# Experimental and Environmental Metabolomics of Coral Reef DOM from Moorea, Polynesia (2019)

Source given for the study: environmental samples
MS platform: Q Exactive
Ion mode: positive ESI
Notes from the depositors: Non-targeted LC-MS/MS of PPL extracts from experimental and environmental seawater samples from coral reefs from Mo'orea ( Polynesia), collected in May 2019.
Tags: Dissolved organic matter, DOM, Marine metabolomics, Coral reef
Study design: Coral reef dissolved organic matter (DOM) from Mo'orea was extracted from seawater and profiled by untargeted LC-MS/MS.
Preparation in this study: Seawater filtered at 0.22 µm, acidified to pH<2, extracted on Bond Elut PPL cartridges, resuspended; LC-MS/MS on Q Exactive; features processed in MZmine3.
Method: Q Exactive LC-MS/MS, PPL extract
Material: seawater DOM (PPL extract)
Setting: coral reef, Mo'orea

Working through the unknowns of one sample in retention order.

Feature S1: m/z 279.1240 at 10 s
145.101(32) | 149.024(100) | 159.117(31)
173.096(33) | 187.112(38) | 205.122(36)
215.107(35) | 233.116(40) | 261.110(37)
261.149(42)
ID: Precursor loses CH2O2 + H2O to 215.107. Low-mass fragments fit 159.117 C12H15+, 145.101 C11H13+.

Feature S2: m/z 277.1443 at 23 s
145.101(44) (C11H13+) | 149.024(100) (C8H5O3+) | 173.096(33) (C12H13O+)
173.132(41) (C13H17+) | 191.107(35) (C12H15O2+ loss of C4H6O2) | 205.122(32) (C13H17O2+ loss of C3H4O2)
215.107(37) (C14H15O2+ loss of C2H6O2) | 233.117(50) (C14H17O3+ loss of C2H4O) | 261.110(40)
261.148(34)
ID: Ion C16H21O4+, likely [M+H]+ of C16H20O4; structure open. Estimated probability 0.71.

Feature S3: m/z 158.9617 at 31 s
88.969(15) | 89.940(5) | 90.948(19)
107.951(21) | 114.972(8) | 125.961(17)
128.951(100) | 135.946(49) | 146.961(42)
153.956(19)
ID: Reads as inorganic or metal-containing ion. Estimated probability 0.80.

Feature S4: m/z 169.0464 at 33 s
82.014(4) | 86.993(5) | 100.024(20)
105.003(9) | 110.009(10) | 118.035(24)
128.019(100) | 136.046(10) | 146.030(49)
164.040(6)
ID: Likely magnesium adduct ion: MgC5H9N2O3+. Estimated probability 0.93.

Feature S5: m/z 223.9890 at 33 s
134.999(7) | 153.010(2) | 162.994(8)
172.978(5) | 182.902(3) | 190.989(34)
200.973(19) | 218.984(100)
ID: Reads as metal adduct ion. Estimated probability 0.58.

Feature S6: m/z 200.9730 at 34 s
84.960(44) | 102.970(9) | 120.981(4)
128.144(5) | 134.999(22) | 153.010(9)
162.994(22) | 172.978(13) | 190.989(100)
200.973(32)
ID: Likely calcium adduct ion: CaC8H3NO3+. Estimated probability 0.93.

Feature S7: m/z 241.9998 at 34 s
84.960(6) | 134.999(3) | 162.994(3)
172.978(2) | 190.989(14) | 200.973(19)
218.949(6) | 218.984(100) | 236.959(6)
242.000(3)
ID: Reads as inorganic or metal-containing ion. Estimated probability 0.80.

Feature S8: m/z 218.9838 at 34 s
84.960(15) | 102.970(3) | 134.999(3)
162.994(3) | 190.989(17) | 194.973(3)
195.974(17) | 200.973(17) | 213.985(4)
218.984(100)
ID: Likely calcium adduct ion: CaC8H5NO4+. Estimated probability 0.67.
